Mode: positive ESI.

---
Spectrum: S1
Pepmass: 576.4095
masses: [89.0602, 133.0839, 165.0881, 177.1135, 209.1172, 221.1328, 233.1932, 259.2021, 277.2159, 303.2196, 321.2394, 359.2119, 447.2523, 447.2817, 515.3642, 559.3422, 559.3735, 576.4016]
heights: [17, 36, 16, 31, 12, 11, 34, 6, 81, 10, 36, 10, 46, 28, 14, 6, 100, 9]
The ion is C30H58NO9+. It comes off at 1294 s.

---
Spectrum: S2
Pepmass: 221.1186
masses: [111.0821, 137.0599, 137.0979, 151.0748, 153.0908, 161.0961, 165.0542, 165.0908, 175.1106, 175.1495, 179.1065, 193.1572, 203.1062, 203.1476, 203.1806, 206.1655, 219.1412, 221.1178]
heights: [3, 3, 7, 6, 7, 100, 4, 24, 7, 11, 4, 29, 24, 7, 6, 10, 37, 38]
Best ion formula, uncertain: C13H17O3+. It comes off at 1304 s.
Peaks:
m/z 151.0748 C9H11O2+ (loss of C4H6O)
m/z 153.0908 C9H13O2+ (loss of C4H4O)
m/z 161.0961 C11H13O+ (loss of C2H4O2)
m/z 165.0542 C9H9O3+ (loss of C4H8)
m/z 165.0908 C10H13O2+ (loss of C3H4O)
m/z 179.1065 C11H15O2+ (loss of C2H2O)
m/z 203.1062 C13H15O2+ (loss of H2O)
m/z 221.1178 C13H17O3+ precursor

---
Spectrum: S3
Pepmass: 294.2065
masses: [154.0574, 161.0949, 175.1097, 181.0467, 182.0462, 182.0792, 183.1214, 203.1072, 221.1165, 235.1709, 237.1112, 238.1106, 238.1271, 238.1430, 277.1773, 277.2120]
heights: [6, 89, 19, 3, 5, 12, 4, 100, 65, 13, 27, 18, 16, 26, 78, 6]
The ion is C17H28NO3+. A better scan would help confirm this. It comes off at 1310 s.

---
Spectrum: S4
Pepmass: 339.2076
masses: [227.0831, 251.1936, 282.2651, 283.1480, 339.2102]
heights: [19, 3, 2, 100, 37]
Tentative formulas, best first: C19H32O3P+ (77% of fragment height). It comes off at 1317 s.

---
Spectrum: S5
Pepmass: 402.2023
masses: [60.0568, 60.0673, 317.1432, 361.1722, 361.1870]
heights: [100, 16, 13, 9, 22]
Tentative formulas, best first: C21H28N3O5+ (88% of fragment height). It comes off at 1317 s.

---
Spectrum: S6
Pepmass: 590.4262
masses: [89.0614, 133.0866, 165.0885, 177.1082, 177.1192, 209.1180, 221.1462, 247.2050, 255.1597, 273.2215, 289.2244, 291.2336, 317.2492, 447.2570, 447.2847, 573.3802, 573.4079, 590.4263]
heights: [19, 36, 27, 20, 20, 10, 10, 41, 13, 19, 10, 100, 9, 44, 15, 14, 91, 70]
[M+NH4]+ of C31H56O9; a weak lead is CCCCCCCCCc1ccc(OCCOCCOCCOCCOCCOCCOCCOCCO)cc1 or something close to it. It comes off at 1331 s.
Peaks:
m/z 209.1180 C12H17O3+
m/z 247.2050 C17H27O+
m/z 255.1597 C14H23O4+
m/z 273.2215 C19H29O+
m/z 291.2336 C19H31O2+
m/z 317.2492 C21H33O2+
m/z 447.2570 C22H39O9+ (loss of C9H21N)
m/z 590.4263 C31H60NO9+ precursor
Possible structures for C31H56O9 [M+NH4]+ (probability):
CCCCCCCCCc1ccc(OCCOCCOCCOCCOCCOCCOCCOCCO)cc1: 43%
CCCCCCC(C)(C)c1ccc(OCCOCCOCCOCCOCCOCCOCCOCCO)cc1: 11%
CCCCC(CCCC)c1ccc(OCCOCCOCCOCCOCCOCCOCCOCCO)cc1: 4%
CCC(C)CCC(CC)c1ccc(OCCOCCOCCOCCOCCOCCOCCOCCO)cc1: 4%
not listed: 38%

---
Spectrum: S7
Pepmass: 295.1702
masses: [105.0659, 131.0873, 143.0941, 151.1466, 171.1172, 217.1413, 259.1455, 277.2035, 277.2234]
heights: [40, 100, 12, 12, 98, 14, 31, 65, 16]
Best ion formula, uncertain: C20H23O2+. It comes off at 1333 s.

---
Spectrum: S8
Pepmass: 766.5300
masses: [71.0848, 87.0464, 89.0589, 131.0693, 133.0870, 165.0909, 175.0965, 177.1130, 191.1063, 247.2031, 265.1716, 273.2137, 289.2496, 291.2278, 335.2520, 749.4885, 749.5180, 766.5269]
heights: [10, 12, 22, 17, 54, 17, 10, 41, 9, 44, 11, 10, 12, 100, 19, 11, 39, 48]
The ion is C39H76NO13+. It comes off at 1333 s.

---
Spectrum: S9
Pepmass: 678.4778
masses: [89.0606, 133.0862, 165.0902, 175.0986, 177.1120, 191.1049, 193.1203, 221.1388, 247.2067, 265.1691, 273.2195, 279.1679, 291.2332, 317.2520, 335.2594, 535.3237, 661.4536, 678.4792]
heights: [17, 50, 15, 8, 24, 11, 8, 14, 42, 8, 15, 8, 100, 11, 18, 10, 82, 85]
Ion C35H68NO11+, likely [M+NH4]+ of C35H64O11; structure open. It comes off at 1335 s.
Peaks:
m/z 89.0606 C4H9O2+
m/z 133.0862 C6H13O3+
m/z 165.0902 C10H13O2+
m/z 177.1120 C8H17O4+
m/z 221.1388 C10H21O5+
m/z 247.2067 C17H27O+
m/z 291.2332 C19H31O2+
m/z 335.2594 C21H35O3+
m/z 661.4536 C35H65O11+ (loss of NH3)
m/z 678.4792 C35H68NO11+ precursor
Possible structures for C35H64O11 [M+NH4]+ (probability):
CCCCCCCCCc1ccc(OCCOCCOCCOCCOCCOCCOCCOCCOCCOCCO)cc1: 27%
CCCCCCC(C)(C)c1ccc(OCCOCCOCCOCCOCCOCCOCCOCCOCCOCCO)cc1: 16%
CC(C)CC(C)CC(C)c1ccc(OCCOCCOCCOCCOCCOCCOCCOCCOCCOCCO)cc1: 4%
not listed: 53%

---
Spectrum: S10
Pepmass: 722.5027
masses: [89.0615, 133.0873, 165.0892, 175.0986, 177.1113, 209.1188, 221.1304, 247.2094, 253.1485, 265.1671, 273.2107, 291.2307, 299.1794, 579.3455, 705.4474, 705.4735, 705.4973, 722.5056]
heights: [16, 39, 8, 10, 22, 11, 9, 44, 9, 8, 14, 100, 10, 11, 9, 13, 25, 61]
Ion C37H72NO12+, likely [M+NH4]+ of C37H68O12; structure open. A better scan would help confirm this. It comes off at 1335 s.
Peaks:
m/z 175.0986 C11H13NO+•
m/z 177.1113 C8H17O4+
m/z 209.1188 C12H17O3+
m/z 273.2107 C18H27NO+•
m/z 291.2307 C19H31O2+
m/z 299.1794 C23H23+
m/z 722.5056 C37H72NO12+ precursor
Possible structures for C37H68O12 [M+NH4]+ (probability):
CCCCCCCCCc1ccc(OCCOCCOCCOCCOCCOCCOCCOCCOCCOCCOCCO)cc1: 44%
CCCCCCC(C)(C)c1ccc(OCCOCCOCCOCCOCCOCCOCCOCCOCCOCCOCCO)cc1: 7%
CCC(C)CCC(CC)c1ccc(OCCOCCOCCOCCOCCOCCOCCOCCOCCOCCOCCO)cc1: 5%
CCCCCC(C)(CC)c1ccc(OCCOCCOCCOCCOCCOCCOCCOCCOCCOCCOCCO)cc1: 4%
not listed: 40%

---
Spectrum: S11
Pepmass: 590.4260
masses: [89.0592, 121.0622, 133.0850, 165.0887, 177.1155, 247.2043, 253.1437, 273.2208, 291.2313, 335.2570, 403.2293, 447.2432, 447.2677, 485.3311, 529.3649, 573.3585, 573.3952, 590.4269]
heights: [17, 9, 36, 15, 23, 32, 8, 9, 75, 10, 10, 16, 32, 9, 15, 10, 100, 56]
The ion is C31H60NO9+. It comes off at 1336 s.
Peaks:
m/z 177.1155 C11H15NO+•
m/z 247.2043 C17H27O+
m/z 253.1437 C14H21O4+
m/z 273.2208 C19H29O+
m/z 291.2313 C19H31O2+
m/z 529.3649 C28H51NO8+•
m/z 590.4269 C31H60NO9+ precursor

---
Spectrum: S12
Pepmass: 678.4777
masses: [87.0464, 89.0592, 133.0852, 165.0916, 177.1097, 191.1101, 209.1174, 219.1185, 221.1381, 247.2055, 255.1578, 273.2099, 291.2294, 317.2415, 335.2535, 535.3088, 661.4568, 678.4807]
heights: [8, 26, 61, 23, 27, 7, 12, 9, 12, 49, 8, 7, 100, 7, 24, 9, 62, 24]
Best ion formula, uncertain: C35H68NO11+. It comes off at 1336 s.
Peaks:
m/z 89.0592 C4H9O2+
m/z 133.0852 C6H13O3+
m/z 165.0916 C10H13O2+
m/z 209.1174 C12H17O3+
m/z 219.1185 C17H15+
m/z 221.1381 C10H21O5+
m/z 247.2055 C17H27O+
m/z 255.1578 C14H23O4+
m/z 535.3088 C26H47O11+ (loss of C9H21N)
m/z 661.4568 C35H65O11+ (loss of NH3)
m/z 678.4807 C35H68NO11+ precursor

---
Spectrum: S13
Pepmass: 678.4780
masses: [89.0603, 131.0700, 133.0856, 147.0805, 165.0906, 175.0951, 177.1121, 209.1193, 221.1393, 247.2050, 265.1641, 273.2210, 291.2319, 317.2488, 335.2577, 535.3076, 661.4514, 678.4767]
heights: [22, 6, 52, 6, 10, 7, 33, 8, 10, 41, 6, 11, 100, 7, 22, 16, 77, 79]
[M+NH4]+ of C35H64O11; a weak lead is CCCCCCCCCc1ccc(OCCOCCOCCOCCOCCOCCOCCOCCOCCOCCO)cc1 or something close to it. It comes off at 1339 s.
Peaks:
m/z 89.0603 C4H9O2+
m/z 131.0700 C6H11O3+
m/z 133.0856 C6H13O3+
m/z 147.0805 C10H11O+
m/z 165.0906 C10H13O2+
m/z 177.1121 C8H17O4+
m/z 221.1393 C10H21O5+
m/z 247.2050 C17H27O+
m/z 265.1641 C12H25O6+
m/z 273.2210 C19H29O+
m/z 291.2319 C19H31O2+
m/z 317.2488 C21H33O2+
m/z 335.2577 C21H35O3+
m/z 661.4514 C35H65O11+ (loss of NH3)
m/z 678.4767 C35H68NO11+ precursor
Possible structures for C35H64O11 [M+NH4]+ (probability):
CCCCCCCCCc1ccc(OCCOCCOCCOCCOCCOCCOCCOCCOCCOCCO)cc1: 27%
CCCCCCC(C)(C)c1ccc(OCCOCCOCCOCCOCCOCCOCCOCCOCCOCCO)cc1: 16%
CC(C)CC(C)CC(C)c1ccc(OCCOCCOCCOCCOCCOCCOCCOCCOCCOCCO)cc1: 4%
not listed: 53%

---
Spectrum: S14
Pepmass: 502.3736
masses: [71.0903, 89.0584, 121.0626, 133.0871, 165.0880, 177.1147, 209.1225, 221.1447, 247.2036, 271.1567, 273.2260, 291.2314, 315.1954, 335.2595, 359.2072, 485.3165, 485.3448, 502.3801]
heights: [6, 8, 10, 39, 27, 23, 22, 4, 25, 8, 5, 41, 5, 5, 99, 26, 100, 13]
Best ion formula, uncertain: C27H52NO7+. This ion alone may not settle the call. It comes off at 1346 s.
Peaks:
m/z 359.2072 C18H31O7+ (loss of C9H21N)
m/z 485.3448 C27H49O7+ (loss of NH3)
m/z 502.3801 C27H52NO7+ precursor

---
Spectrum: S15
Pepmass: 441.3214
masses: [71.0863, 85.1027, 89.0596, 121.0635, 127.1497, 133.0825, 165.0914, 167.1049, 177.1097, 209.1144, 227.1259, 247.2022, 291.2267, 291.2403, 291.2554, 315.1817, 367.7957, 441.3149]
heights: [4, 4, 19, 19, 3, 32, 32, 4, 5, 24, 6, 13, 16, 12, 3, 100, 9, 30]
[M+H]+ of C25H44O6; a weak lead is CCCCCCCCCc1ccc(OCCOCCOCCOCCOCCO)cc1 or something close to it. A better scan would help confirm this. It comes off at 1348 s.
Peaks:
m/z 165.0914 C10H13O2+
m/z 315.1817 C16H27O6+ (loss of C9H18)
Possible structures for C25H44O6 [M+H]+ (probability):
CCCCCCCCCc1ccc(OCCOCCOCCOCCOCCO)cc1: 32%
CCCCCCC(C)(C)c1ccc(OCCOCCOCCOCCOCCO)cc1: 3%
not listed: 65%

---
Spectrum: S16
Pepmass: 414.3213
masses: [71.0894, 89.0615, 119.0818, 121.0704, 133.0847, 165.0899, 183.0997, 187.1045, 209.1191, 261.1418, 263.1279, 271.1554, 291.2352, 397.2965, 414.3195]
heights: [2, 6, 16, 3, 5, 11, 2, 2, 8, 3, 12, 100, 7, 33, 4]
The ion is C23H44NO5+. A better scan would help confirm this. It comes off at 1349 s.
Peaks:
m/z 271.1554 C14H23O5+ (loss of C9H21N)
m/z 397.2965 C23H41O5+ (loss of NH3)
m/z 414.3195 C23H44NO5+ precursor

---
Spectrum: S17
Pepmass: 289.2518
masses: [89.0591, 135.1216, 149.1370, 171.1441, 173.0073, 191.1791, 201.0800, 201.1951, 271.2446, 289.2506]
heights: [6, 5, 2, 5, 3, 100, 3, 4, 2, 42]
Tentative formulas, best first: C20H33O+ (30% of fragment height). It comes off at 1362 s.

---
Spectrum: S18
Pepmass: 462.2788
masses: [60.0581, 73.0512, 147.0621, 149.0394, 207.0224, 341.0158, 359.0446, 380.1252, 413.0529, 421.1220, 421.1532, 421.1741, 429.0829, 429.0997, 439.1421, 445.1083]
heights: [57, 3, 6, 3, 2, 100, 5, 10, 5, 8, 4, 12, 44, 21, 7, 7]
Reads as siloxane background ion. A better scan would help confirm this. It comes off at 1400 s.

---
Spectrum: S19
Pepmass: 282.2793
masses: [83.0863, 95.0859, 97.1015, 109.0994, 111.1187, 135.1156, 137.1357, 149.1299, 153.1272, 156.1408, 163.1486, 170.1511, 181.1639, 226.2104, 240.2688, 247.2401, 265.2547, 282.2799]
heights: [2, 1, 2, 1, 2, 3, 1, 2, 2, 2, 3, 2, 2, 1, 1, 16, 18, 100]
The ion is C18H36NO+. A better scan would help confirm this. It comes off at 1414 s.

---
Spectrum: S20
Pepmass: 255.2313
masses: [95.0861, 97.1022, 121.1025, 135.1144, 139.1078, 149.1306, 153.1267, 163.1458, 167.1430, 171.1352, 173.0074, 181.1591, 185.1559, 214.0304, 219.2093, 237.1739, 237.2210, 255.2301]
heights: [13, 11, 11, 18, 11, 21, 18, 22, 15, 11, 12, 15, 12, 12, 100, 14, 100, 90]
The ion is C16H31O2+. A better scan would help confirm this. It comes off at 1419 s.

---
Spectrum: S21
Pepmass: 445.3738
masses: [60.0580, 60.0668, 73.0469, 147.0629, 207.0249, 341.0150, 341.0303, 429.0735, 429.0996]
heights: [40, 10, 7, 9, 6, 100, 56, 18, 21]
Reads as siloxane background ion. It comes off at 1467 s.

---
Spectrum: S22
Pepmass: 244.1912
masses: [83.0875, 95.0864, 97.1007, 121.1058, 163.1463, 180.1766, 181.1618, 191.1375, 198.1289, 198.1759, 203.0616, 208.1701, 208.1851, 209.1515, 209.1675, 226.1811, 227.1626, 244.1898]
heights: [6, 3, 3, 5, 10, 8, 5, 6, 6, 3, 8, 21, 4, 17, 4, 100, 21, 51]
Ion C13H26NO3+, likely [M+H]+ of C13H25NO3; structure open. It comes off at 1468 s.
Peaks:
m/z 208.1701 C13H22NO+ (loss of 2 H2O)
m/z 226.1811 C13H24NO2+ (loss of H2O)
m/z 244.1898 C13H26NO3+ precursor
Possible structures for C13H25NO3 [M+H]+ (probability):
N-Undecanoylglycine, CCCCCCCCCCC(=O)NCC(=O)O: 14%
not listed: 86%

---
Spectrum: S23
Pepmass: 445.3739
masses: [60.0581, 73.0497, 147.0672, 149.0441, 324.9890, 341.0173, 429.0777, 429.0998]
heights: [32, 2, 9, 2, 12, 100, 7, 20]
Reads as siloxane background ion. It comes off at 1468 s.

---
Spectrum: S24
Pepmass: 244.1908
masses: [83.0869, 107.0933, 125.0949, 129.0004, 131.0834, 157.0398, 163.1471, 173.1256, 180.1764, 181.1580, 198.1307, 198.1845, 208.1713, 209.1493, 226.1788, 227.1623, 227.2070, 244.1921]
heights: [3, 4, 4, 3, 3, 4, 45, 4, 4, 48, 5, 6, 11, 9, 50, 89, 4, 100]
Ion C13H26NO3+, likely [M+H]+ of C13H25NO3; structure open. A better scan would help confirm this. It comes off at 1478 s.
Peaks:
m/z 163.1471 C12H19+ (loss of CH7NO3)
m/z 181.1580 C12H21O+ (loss of CH5NO2)
m/z 198.1845 C12H24NO+ (loss of CH2O2)
m/z 208.1713 C13H22NO+ (loss of 2 H2O)
m/z 226.1788 C13H24NO2+ (loss of H2O)
m/z 244.1921 C13H26NO3+ precursor
Possible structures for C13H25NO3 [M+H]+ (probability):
N-Undecanoylglycine, CCCCCCCCCCC(=O)NCC(=O)O: 12%
not listed: 88%

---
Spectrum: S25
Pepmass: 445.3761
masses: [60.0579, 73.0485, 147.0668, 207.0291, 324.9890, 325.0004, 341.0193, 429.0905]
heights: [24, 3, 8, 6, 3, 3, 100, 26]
Reads as siloxane background ion. It comes off at 1479 s.

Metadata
MS platform: TripleTOF 5600
Preparation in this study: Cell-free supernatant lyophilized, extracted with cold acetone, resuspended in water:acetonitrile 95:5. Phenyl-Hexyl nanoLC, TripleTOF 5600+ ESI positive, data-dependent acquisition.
This injection: method: TripleTOF 5600+ positive, Phenyl-Hexyl nanoLC; run type: pooled QC
Title: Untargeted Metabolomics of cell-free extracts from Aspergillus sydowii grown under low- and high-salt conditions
